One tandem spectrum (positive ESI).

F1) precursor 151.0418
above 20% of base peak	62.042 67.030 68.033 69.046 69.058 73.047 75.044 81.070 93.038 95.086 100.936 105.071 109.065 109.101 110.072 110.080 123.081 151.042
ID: By mass alone: 75.044 C3H7O2+. tR 923 s.

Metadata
MS platform: Q Exactive HF
Preparation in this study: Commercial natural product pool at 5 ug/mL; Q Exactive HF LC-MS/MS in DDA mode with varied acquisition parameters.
Material: commercial natural products pool
Method: DDA, Top 15
Dose: 5 ug/mL
Data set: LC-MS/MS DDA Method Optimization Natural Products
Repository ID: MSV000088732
